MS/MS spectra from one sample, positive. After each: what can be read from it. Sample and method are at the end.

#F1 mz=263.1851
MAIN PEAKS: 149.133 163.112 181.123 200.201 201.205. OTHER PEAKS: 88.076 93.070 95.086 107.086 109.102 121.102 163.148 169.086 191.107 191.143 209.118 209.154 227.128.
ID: C13H27O5+; most likely C13H26O5 as [M+H]+. No structure assigned. Retention time: 592 s.

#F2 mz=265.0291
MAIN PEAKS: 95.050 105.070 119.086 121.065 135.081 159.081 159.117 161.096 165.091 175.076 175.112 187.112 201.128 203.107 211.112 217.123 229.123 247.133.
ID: No formula scored well. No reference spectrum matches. Retention time: 591 s.

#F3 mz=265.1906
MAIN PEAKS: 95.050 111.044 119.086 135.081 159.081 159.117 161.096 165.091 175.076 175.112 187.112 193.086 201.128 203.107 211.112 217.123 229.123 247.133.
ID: Fragments with one fitting formula: 159.117 C12H15+, 119.086 C9H11+. Candidate ion formulas, none certain: C15H25N2O2+ (59% of fragment height). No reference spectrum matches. Retention time: 592 s.

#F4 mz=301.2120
MAIN PEAKS: 70.066 [C4H8N+] 82.066 [C5H8N+] 84.081 [C5H10N+] 130.087 [C6H12NO2+] 142.087 [C7H12NO2+] 170.081 [C8H12NO3+] 219.186 [C14H23N2+] 237.197 [C14H25N2O+] 283.202 [C15H27N2O3+]. OTHER PEAKS: 89.060 137.096 [C9H13O+] 154.123 [C9H16NO+] 155.107 [C9H15O2+] 209.129 241.028 248.137 255.207 [C14H27N2O2+] 266.148.
ID: Ion formula probably C15H29N2O4+. This scan alone may not settle the call. Retention time: 594 s.

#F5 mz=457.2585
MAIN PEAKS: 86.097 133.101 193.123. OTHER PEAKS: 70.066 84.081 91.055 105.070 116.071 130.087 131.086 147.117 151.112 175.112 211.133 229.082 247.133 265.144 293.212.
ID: Fragments with one fitting formula: 133.101 C10H13+, 131.086 C10H11+, 116.071 C5H10NO2+, 105.070 C8H9+, 91.055 C7H7+, 86.097 C5H12N+, 84.081 C5H10N+, 70.066 C4H8N+. Often a marker: 86.097 (leucine or isoleucine immonium); isomers are possible. No formula scored well. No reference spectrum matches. Retention time: 590 s.

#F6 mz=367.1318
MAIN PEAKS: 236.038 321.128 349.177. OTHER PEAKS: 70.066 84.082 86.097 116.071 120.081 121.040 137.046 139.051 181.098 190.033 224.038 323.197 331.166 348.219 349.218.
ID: Neutral losses: CH2O2 to 321.128. Fragments with one fitting formula: 139.051 C6H7N2O2+, 86.097 C5H12N+. No formula scored well. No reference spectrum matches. Retention time: 589 s.

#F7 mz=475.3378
MAIN PEAKS: 84.081 [C5H10N+] 128.071 [C6H10NO2+] 130.087 [C6H12NO2+] 139.112 [C9H15O+] 147.113 [C6H15N2O2+] 155.107 [C9H15O2+] 173.117 [C9H17O3+] 189.124 [C8H17N2O3+] 211.133 [C12H19O3+] 271.202 [C14H27N2O3+] 275.201 293.212 343.223 [C17H31N2O5+]. OTHER PEAKS: 86.097 [C5H12N+] 151.112 [C10H15O+] 165.128 [C11H17O+] 193.123 [C12H17O2+] 311.223 [C18H31O4+].
ID: Ion formula probably C24H47N2O7+. Retention time: 595 s.

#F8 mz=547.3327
MAIN PEAKS: 89.060 [C4H9O2+ (*CCOCCO)] 133.086 [C6H13O3+ (*CCOCCOCCO)]. OTHER PEAKS: 73.066 86.097 87.045 [C4H7O2+] 89.040 89.084 131.071 177.112.
ID: [M+H]+ of C24H50O13, probably dodecaethylene glycol, OCCOCCOCCOCCOCCOCCOCCOCCOCCOCCOCCOCCO. Class: Organooxygen compounds. Retention time: 593 s.
Candidates for C24H50O13 [M+H]+, with the chance of each: dodecaethylene glycol, OCCOCCOCCOCCOCCOCCOCCOCCOCCOCCOCCOCCO (0.84); none of these (0.16)

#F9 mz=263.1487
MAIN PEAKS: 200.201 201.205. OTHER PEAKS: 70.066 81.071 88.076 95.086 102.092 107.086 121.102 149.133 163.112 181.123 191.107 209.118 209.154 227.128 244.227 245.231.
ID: Fragments with one fitting formula: 149.133 C11H17+, 121.102 C9H13+, 107.086 C8H11+, 95.086 C7H11+, 88.076 C4H10NO+, 70.066 C4H8N+. No formula scored well. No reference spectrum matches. Retention time: 593 s.

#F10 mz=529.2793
MAIN PEAKS: 119.086 [C9H11+] 135.081 [C9H11O+] 157.101 [C12H13+] 159.117 [C12H15+] 161.096 [C11H13O+] 165.091 [C10H13O2+] 175.076 [C11H11O2+] 175.112 [C12H15O+] 187.112 [C13H15O+] 193.086 [C11H13O3+] 199.112 [C14H15O+] 201.128 [C14H17O+] 203.107 [C13H15O2+] 211.112 [C15H15O+] 217.122 [C14H17O2+] 229.122 [C15H17O2+] 247.133 [C15H19O3+] 265.143 [C15H21O4+].
ID: Ion formula probably C30H41O8+. Retention time: 590 s.

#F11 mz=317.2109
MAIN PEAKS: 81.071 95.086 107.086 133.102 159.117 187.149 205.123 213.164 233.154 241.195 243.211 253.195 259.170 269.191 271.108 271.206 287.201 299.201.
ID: Neutral losses: H2O to 299.201, CH2O to 287.201, CH2O2 to 271.206, CH2O2 + H2O to 253.195. Fragments with one fitting formula: 159.117 C12H15+, 133.102 C10H13+, 107.086 C8H11+, 95.086 C7H11+, 81.071 C6H9+. No formula scored well. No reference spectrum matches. Retention time: 595 s.

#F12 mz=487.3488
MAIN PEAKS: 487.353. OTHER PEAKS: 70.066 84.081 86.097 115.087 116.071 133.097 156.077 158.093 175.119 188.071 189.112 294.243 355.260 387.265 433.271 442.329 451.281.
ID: Neutral losses: CH3NO to 442.329. Candidate ion formulas, none certain: C24H47N4O6+ (87% of fragment height). Top candidate: [M+H]+ of C24H46N4O6. Assuming C24H47N4O6+: assigned ions: 442.329 C23H44N3O5+, 387.265 C23H35N2O3+, 355.260 C19H35N2O4+, 294.243 C18H32NO2+, 189.112 C9H17O4+, 188.071 C11H10NO2+, 175.119 C6H15N4O2+, 158.093 C6H12N3O2+, 156.077 C6H10N3O2+, 133.097 C5H13N2O2+, 116.071 C5H10NO2+, 115.087 C5H11N2O+, 86.097 C5H12N+, 84.081 C5H10N+, 70.066 C4H8N+. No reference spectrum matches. Retention time: 592 s.

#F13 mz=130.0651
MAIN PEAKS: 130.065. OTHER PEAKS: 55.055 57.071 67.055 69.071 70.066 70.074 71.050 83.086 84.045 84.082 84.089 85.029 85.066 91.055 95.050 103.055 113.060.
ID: Ion formula probably C9H8N+. Retention time: 588 s.

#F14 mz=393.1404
MAIN PEAKS: 259.083 393.141 [C17H21N4O7+ precursor]. OTHER PEAKS: 57.034 [C3H5O+] 69.034 [C4H5O+] 70.066 [C4H8N+] 71.050 [C4H7O+] 72.082 [C4H10N+] 81.034 [C5H5O+] 81.071 [C6H9+] 85.065 [C5H9O+] 95.050 [C6H7O+] 99.045 [C5H7O2+] 109.065 [C7H9O+] 120.081 [C8H10N+] 130.050 [C5H8NO3+] 358.238 375.130 [C17H19N4O6+] 375.265.
ID: Tentatively COc1cc2c(cc1C)nc1c(=O)[nH]c(=O)nc-1n2CC(O)C(O)C(O)CO or a related isomer (C17H20N4O7, [M+H]+). Class: Pteridines and derivatives. Retention time: 595 s.

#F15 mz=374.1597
MAIN PEAKS: 163.076 [C10H11O2+] 165.055 [C9H9O3+] 191.071 [C11H11O3+] 209.081 [C11H13O4+]. OTHER PEAKS: 70.066 84.081 [C5H10N+] 86.097 [C5H12N+] 102.056 [C4H8NO2+] 114.055 116.071 120.081 [C8H10N+] 149.060 [C9H9O2+] 166.086 167.070 [C9H11O3+] 169.086 210.085 243.088 356.280.
ID: Ion formula probably C20H24NO6+. Retention time: 591 s.

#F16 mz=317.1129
MAIN PEAKS: 271.108 [C13H16N2NaO3+] 317.114 [C14H18N2NaO5+ precursor]. OTHER PEAKS: 70.065 82.066 [C5H8N+] 84.081 [C5H10N+] 86.097 95.086 107.050 116.071 130.087 [C6H12NO2+] 158.118 182.069 241.195 253.195 271.206 287.202 299.104 299.199.
ID: Ion formula probably C14H18N2NaO5+. The call may need more than this one scan. Retention time: 593 s.
Candidates for C14H18N2O5 [M+Na]+, with the chance of each: Glutamylphenylalanine, NC(CCC(=O)NC(Cc1ccccc1)C(=O)O)C(=O)O (0.29); none of these (0.71)

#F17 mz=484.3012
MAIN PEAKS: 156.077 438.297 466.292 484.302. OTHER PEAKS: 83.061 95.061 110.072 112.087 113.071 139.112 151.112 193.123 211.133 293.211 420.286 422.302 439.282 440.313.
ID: Neutral losses: H2O to 466.292, CO2 to 440.313, CH2O2 to 438.297, CH2O2 + H2O to 420.286. Candidate ion formulas, none certain: C24H42N3O7+ (100% of fragment height). Top candidate: [M+H]+ of C24H41N3O7. Assuming C24H42N3O7+: assigned ions: 466.292 C24H40N3O6+, 440.313 C23H42N3O5+, 439.282 C23H39N2O6+, 438.297 C23H40N3O5+, 422.302 C23H40N3O4+, 420.286 C23H38N3O4+, 293.211 C18H29O3+, 211.133 C12H19O3+, 156.077 C6H10N3O2+, 151.112 C10H15O+, 139.112 C9H15O+, 112.087 C5H10N3+, 110.072 C5H8N3+, 95.061 C5H7N2+, 83.061 C4H7N2+. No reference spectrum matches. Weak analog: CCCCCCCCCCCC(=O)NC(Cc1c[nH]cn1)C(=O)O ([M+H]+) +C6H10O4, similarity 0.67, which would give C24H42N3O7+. Retention time: 592 s.

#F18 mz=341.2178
MAIN PEAKS: 70.066 [C4H8N+] 184.097 [C9H14NO3+] 212.092 [C10H14NO4+] 229.155 [C11H21N2O3+] 236.176 [C13H22N3O+] 299.209 [C14H27N4O3+] 341.219 [C16H29N4O4+ precursor]. OTHER PEAKS: 84.082 [C5H10N+] 86.097 [C5H12N+] 114.055 [C5H8NO2+] 114.128 [C7H16N+] 116.071 [C5H10NO2+] 183.114 [C9H15N2O2+] 184.145 [C9H18N3O+] 211.109 [C10H15N2O3+] 238.087 323.205 325.177.
ID: C16H29N4O4+; most likely C16H28N4O4 as [M+H]+. No structure assigned. Class: Carboxylic acids and derivatives. This scan alone may not settle the call. Retention time: 592 s.

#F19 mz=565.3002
MAIN PEAKS: 135.080 [C9H11O+] 161.096 165.091 [C10H13O2+] 175.075 [C11H11O2+] 175.111 187.111 [C13H15O+] 199.112 [C14H15O+] 201.127 [C14H17O+] 203.106 [C13H15O2+] 211.111 [C15H15O+] 217.122 229.122 247.132 265.143. OTHER PEAKS: 119.086 [C9H11+] 157.101 [C12H13+] 159.117 193.086 [C11H13O3+].
ID: Ion formula probably C30H45O10+. Retention time: 589 s.

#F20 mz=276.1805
MAIN PEAKS: 86.097 [C5H12N+] 106.050 [C3H8NO3+] 136.076 [C8H10NO+] 142.050 [C6H8NO3+] 160.061 [C6H10NO4+] 212.129 [C11H18NO3+] 223.097 240.160 [C13H22NO3+] 258.171 [C13H24NO4+] 276.180 [C13H26NO5+ precursor]. OTHER PEAKS: 60.045 [C2H6NO+] 69.071 [C5H9+] 81.071 [C6H9+] 114.055 [C5H8NO2+] 177.128 [C12H17O+] 194.118 [C11H16NO2+] 212.164 [C12H22NO2+] 258.134.
ID: C13H26NO5+; most likely C13H25NO5 as [M+H]+. No structure assigned. Retention time: 594 s.

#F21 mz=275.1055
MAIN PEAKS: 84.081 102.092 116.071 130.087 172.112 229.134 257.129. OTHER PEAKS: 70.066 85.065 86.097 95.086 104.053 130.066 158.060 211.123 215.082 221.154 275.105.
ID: C11H19N2O4S+; most likely C11H18N2O4S as [M+H]+. No structure assigned. Some main peaks are unassigned, so the spectrum may be mixed. Retention time: 591 s.

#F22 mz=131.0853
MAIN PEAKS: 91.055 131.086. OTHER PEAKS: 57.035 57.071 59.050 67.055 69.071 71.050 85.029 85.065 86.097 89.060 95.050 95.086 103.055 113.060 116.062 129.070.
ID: Fragments with one fitting formula: 129.070 C10H9+, 103.055 C8H7+, 91.055 C7H7+, 69.071 C5H9+, 67.055 C5H7+, 57.071 C4H9+. Often a marker: 91.055 (benzyl or tropylium); isomers are possible. No formula scored well. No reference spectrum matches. Retention time: 588 s.

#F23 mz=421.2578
MAIN PEAKS: 133.101 [C10H13+]. OTHER PEAKS: 79.055 84.081 91.055 [C7H7+] 93.071 105.070 [C8H9+] 119.086 125.060 [C7H9O2+] 130.087 131.086 [C10H11+] 137.060 147.117 [C11H15+] 151.076 151.112 [C10H15O+] 155.071 175.112 [C12H15O+] 193.123 [C12H17O2+] 292.228.
ID: Ion formula probably C24H37O6+. Retention time: 588 s.
Candidates for C12H18O3 [2M+H]+, with the chance of each: Jasmonic acid, CCC=CCC1C(=O)CCC1CC(=O)O (0.30); none of these (0.70)

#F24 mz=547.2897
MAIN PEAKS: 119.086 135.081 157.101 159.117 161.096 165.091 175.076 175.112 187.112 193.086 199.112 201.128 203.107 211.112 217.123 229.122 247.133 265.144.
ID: Fragments with one fitting formula: 159.117 C12H15+, 157.101 C12H13+, 119.086 C9H11+. Candidate ion formulas, none certain: C30H43O9+ (100% of fragment height). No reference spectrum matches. Retention time: 590 s.

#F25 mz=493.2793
MAIN PEAKS: 133.101 [C10H13+] 150.092 247.133 [C15H19O3+] 265.144 [C15H21O4+]. OTHER PEAKS: 91.055 [C7H7+] 105.070 [C8H9+] 131.086 [C10H11+] 135.081 [C9H11O+] 147.117 [C11H15+] 151.112 [C10H15O+] 175.076 [C11H11O2+] 175.112 [C12H15O+] 187.112 [C13H15O+] 193.123 [C12H17O2+] 201.128 [C14H17O+] 203.107 [C13H15O2+] 229.123 [C15H17O2+] 493.279 [C27H41O8+ precursor].
ID: Ion formula probably C27H41O8+. Retention time: 589 s.

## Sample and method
Organism: Mus musculus
Instrument: Q-Exactive
Study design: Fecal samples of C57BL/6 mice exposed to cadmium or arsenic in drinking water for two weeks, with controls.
Material: feces
Time: 2 weeks exposure
Medium: drinking water
Strain: C57BL/6
Method: nanoLC Q-Exactive positive DDA
Project: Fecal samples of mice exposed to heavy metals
